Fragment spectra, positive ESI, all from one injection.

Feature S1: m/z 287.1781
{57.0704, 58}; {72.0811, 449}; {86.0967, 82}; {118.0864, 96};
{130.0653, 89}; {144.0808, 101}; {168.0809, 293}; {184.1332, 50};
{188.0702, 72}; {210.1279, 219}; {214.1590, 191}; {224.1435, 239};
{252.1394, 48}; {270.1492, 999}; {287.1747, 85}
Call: Small ions: 118.0864 C5H12NO2+, 86.0967 C5H12N+, 72.0811 C4H10N+, 57.0704 C4H9+. Formula: undetermined. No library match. It comes off at 397 s.

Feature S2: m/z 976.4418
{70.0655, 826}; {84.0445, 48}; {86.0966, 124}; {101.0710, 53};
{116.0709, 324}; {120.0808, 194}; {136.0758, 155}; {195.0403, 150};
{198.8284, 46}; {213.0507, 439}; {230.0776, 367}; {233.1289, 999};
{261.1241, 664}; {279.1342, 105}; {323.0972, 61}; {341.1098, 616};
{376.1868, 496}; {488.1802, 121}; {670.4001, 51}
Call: Ion formula probably C47H62N9O14+. Class: Polypeptides. (p = 0.72). It comes off at 401 s.
Peaks: 376.1868 = C19H26N3O5+; 323.0972 = C12H19O10+; 279.1342 = C14H19N2O4+; 261.1241 = C14H17N2O3+; 233.1289 = C13H17N2O2+; 230.0776 = C8H12N3O5+; 213.0507 = C8H9N2O5+; 195.0403 = C8H7N2O4+; 136.0758 = C8H10NO+; 120.0808 = C8H10N+; 116.0709 = C5H10NO2+; 101.0710 = C4H9N2O+; 86.0966 = C5H12N+; 84.0445 = C4H6NO+; 70.0655 = C4H8N+

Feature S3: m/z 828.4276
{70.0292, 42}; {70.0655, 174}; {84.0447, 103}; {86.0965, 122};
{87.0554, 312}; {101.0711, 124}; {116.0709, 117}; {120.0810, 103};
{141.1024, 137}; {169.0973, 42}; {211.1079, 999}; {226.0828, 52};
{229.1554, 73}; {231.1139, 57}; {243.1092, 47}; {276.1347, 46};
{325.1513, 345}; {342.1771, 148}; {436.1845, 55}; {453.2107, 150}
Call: Small ions: 141.1024 C7H13N2O+, 120.0810 C8H10N+, 116.0709 C5H10NO2+, 101.0711 C4H9N2O+, 87.0554 C3H7N2O+, 86.0965 C5H12N+, 84.0447 C4H6NO+, 70.0655 C4H8N+. Formula: undetermined. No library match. It comes off at 403 s.

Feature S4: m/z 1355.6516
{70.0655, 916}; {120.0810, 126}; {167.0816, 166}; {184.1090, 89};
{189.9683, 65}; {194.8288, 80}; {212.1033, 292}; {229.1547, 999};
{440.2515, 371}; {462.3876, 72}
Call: Small ions: 167.0816 C8H11N2O2+, 120.0810 C8H10N+, 70.0655 C4H8N+. Formula: undetermined. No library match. It comes off at 403 s.

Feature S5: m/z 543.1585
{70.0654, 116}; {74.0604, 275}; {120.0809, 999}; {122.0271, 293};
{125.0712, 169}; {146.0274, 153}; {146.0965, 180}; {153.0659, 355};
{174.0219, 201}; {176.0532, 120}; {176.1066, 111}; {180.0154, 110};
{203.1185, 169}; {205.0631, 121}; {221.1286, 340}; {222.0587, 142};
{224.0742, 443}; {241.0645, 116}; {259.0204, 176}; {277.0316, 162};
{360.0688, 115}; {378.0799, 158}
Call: C22H31N4O8S2+; most likely C22H30N4O8S2 as [M+H]+. No structure assigned. (p = 0.76). It comes off at 405 s.
Peaks: 224.0742 = C11H14NO2S+; 222.0587 = C11H12NO2S+; 221.1286 = C12H17N2O2+; 205.0631 = C13H7N3+•; 203.1185 = C12H15N2O+; 180.0154 = C5H10NO2S2+; 176.1066 = C11H14NO+; 176.0532 = C10H10NS+; 174.0219 = C6H8NO3S+; 153.0659 = C7H9N2O2+; 146.0965 = C10H12N+; 146.0274 = C5H8NO2S+; 125.0712 = C6H9N2O+; 122.0271 = C3H8NO2S+; 120.0809 = C8H10N+; 74.0604 = C3H8NO+; 70.0654 = C4H8N+

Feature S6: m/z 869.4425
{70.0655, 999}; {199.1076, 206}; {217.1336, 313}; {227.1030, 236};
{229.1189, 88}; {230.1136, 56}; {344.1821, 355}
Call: Ion formula probably C42H61N8O12+. (p = 0.74). It comes off at 405 s.
Peaks: 230.1136 = C9H16N3O4+; 227.1030 = C10H15N2O4+; 217.1336 = C13H17N2O+; 199.1076 = C9H15N2O3+; 70.0655 = C4H8N+

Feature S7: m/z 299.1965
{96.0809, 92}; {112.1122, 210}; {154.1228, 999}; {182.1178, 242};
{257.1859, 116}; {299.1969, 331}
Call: C15H27N2O4+; most likely C15H26N2O4 as [M+H]+. No structure assigned. Class: Carboxylic acids and derivatives. (p = 0.86). It comes off at 407 s.
Peaks: 299.1969 = C15H27N2O4+ (precursor); 257.1859 = C13H25N2O3+; 182.1178 = C10H16NO2+; 154.1228 = C9H16NO+; 112.1122 = C7H14N+; 96.0809 = C6H10N+

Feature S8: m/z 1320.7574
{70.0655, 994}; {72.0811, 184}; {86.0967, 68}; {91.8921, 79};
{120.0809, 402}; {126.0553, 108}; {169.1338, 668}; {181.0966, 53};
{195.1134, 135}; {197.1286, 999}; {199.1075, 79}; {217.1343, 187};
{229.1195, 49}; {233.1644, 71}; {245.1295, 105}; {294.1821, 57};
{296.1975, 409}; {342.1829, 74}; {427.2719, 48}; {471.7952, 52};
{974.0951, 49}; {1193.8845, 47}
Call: Small ions: 169.1338 C9H17N2O+, 126.0553 C6H8NO2+, 120.0809 C8H10N+, 86.0967 C5H12N+, 72.0811 C4H10N+, 70.0655 C4H8N+. Formula: undetermined. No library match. It comes off at 410 s.

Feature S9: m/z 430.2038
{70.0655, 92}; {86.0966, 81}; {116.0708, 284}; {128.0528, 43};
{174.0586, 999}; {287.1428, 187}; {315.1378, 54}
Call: Small ions: 116.0708 C5H10NO2+, 86.0966 C5H12N+, 70.0655 C4H8N+. Candidate ion formulas, none certain: C24H32NO4S+ 0.18. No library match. It comes off at 414 s.

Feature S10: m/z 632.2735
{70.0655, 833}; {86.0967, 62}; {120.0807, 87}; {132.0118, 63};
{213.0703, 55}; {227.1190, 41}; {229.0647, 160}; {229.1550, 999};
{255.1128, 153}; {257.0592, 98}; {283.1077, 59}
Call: Small ions: 120.0807 C8H10N+, 86.0967 C5H12N+, 70.0655 C4H8N+. Formula: undetermined. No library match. It comes off at 414 s.

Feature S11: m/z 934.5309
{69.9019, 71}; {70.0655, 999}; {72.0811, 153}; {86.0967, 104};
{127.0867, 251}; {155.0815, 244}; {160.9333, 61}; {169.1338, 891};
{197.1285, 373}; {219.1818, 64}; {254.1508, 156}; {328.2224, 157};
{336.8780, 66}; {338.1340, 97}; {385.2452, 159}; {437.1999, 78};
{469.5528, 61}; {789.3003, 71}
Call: Small ions: 169.1338 C9H17N2O+, 155.0815 C7H11N2O2+, 127.0867 C6H11N2O+, 86.0967 C5H12N+, 72.0811 C4H10N+, 70.0655 C4H8N+. Formula: undetermined. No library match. It comes off at 420 s.

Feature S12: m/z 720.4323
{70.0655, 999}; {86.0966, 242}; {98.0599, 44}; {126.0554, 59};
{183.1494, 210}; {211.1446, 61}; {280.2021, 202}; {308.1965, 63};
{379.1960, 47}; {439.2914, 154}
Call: C35H58N7O9+; most likely C35H57N7O9 as [M+H]+. No structure assigned. Class: Polypeptides. This scan alone may not settle the call. (p = 0.85). It comes off at 428 s.
Peaks: 379.1960 = C17H31O9+; 308.1965 = C16H26N3O3+; 280.2021 = C15H26N3O2+; 211.1446 = C11H19N2O2+; 183.1494 = C10H19N2O+; 126.0554 = C6H8NO2+; 98.0599 = C5H8NO+; 86.0966 = C5H12N+; 70.0655 = C4H8N+

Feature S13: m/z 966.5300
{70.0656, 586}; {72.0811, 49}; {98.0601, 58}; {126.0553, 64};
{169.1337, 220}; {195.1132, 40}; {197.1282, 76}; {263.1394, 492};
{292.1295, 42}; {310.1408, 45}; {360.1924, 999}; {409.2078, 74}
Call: Ion formula probably C48H72N9O12+. (p = 0.75). It comes off at 429 s.
Peaks: 292.1295 = C14H18N3O4+; 263.1394 = C14H19N2O3+; 197.1282 = C10H17N2O2+; 195.1132 = C10H15N2O2+; 169.1337 = C9H17N2O+; 126.0553 = C6H8NO2+; 98.0601 = C5H8NO+; 72.0811 = C4H10N+; 70.0656 = C4H8N+

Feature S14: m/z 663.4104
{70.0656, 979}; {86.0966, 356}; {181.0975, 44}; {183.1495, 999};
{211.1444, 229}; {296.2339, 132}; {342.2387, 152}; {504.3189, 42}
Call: Small ions: 86.0966 C5H12N+, 70.0656 C4H8N+. Formula: undetermined. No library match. It comes off at 442 s.

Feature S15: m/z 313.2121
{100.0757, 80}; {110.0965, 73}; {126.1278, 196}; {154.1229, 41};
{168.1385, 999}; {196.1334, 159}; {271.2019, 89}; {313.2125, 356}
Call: Ion formula probably C16H29N2O4+. (p = 0.66). It comes off at 449 s.
Peaks: 313.2125 = C16H29N2O4+ (precursor); 271.2019 = C14H27N2O3+; 196.1334 = C11H18NO2+; 168.1385 = C10H18NO+; 154.1229 = C9H16NO+; 126.1278 = C8H16N+; 110.0965 = C7H12N+; 100.0757 = C5H10NO+

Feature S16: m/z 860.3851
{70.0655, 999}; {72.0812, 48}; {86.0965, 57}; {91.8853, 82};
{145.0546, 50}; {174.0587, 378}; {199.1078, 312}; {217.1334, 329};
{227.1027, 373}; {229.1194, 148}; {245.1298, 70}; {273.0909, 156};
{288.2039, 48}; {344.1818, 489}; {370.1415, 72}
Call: Small ions: 86.0965 C5H12N+, 70.0655 C4H8N+. Formula: undetermined. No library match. It comes off at 458 s.

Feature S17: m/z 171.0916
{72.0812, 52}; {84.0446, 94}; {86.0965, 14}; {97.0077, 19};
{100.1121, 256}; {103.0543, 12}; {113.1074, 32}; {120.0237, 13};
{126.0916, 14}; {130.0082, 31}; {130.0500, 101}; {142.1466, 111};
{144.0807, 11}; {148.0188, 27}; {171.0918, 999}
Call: Formula: undetermined. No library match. It comes off at 462 s.

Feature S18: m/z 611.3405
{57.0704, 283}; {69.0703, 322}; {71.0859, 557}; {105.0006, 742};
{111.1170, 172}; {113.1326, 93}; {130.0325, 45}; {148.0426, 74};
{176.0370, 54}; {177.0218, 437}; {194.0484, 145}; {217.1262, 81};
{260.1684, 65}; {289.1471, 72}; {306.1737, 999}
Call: C28H55N2O8S2+; most likely C14H27NO4S as [2M+H]+. No structure assigned. Class: Carboxylic acids and derivatives. Another ion of the same compound would help confirm this. (p = 0.86). It comes off at 463 s.
Peaks: 306.1737 = C14H28NO4S+; 289.1471 = C14H25O4S+; 260.1684 = C13H26NO2S+; 217.1262 = C11H21O2S+; 194.0484 = C6H12NO4S+; 177.0218 = C6H9O4S+; 148.0426 = C5H10NO2S+; 130.0325 = C5H8NOS+; 113.1326 = C8H17+; 111.1170 = C8H15+; 105.0006 = C3H5O2S+; 71.0859 = C5H11+; 69.0703 = C5H9+; 57.0704 = C4H9+

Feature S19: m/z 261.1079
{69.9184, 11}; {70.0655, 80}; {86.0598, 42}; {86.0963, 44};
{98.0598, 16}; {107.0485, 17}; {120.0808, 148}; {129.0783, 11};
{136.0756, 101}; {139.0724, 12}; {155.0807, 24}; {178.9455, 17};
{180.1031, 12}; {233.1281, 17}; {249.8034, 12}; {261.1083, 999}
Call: Candidate ion formulas, none certain: C10H17N2O6+ 0.70. Top candidate: [M+H]+ of C10H16N2O6. If C10H17N2O6+: peaks explained: 155.0807 C7H11N2O2+, 139.0724 C3H11N2O4+, 136.0756 C8H10NO+, 120.0808 C8H10N+, 107.0485 C7H7O+, 98.0598 C5H8NO+, 86.0963 C5H12N+, 86.0598 C4H8NO+, 70.0655 C4H8N+. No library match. It comes off at 470 s.

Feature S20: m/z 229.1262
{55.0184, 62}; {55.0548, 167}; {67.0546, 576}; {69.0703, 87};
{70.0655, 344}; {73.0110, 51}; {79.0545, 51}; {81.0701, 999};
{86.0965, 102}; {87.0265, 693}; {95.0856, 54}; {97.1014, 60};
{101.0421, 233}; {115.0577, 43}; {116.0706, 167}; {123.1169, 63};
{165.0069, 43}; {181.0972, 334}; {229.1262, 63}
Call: Small ions: 123.1169 C9H15+, 116.0706 C5H10NO2+, 97.1014 C7H13+, 95.0856 C7H11+, 81.0701 C6H9+, 79.0545 C6H7+, 70.0655 C4H8N+, 69.0703 C5H9+, 67.0546 C5H7+, 55.0548 C4H7+, 55.0184 C3H3O+. Formula: undetermined. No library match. It comes off at 471 s.

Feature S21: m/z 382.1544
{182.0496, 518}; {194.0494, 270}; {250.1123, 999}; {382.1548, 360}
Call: [M+H]+ of C16H23N5O4S, probably CSc1nc(NCC=C(C)C)c2ncn(C3OC(CO)C(O)C3O)c2n1. Class: Purine nucleosides. (p = 0.77). It comes off at 472 s.
Structure candidates for C16H23N5O4S [M+H]+, most likely first: CSc1nc(NCC=C(C)C)c2ncn(C3OC(CO)C(O)C3O)c2n1 (0.77); not listed (0.23)
Peaks: 382.1548 = C16H24N5O4S+ (precursor); 250.1123 = C11H16N5S+; 194.0494 = C7H8N5S+; 182.0496 = C6H8N5S+

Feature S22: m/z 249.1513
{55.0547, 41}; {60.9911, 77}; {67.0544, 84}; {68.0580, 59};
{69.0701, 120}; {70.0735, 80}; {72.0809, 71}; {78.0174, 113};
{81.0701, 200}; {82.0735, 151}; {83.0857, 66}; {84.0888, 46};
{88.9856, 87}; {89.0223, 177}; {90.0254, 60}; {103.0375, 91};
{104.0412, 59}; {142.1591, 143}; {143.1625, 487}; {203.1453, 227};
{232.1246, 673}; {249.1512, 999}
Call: Mass differences fit NH3 to 232.1246, CH2O2 to 203.1453. Small ions: 83.0857 C6H11+, 69.0701 C5H9+, 55.0547 C4H7+. Formula: undetermined. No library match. It comes off at 474 s.

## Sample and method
Source: Bacteroides thetaiotaomicron
Acquired on: Q Exactive
Preparation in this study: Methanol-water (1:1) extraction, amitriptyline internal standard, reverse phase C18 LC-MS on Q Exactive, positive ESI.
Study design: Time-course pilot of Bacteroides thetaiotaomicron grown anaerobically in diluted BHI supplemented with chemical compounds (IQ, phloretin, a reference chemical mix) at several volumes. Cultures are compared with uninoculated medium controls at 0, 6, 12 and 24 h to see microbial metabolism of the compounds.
This injection: material: culture supernatant; strain: VPI-5482; setting: anaerobic; time: 6 h; dose: 100 uL; extract: methanol-water (1:1); treatment: none (BHI only); method: C18 reverse phase, positive ESI, Q Exactive; medium: diluted BHI
Study: Bacteroides thetaiotaomicron
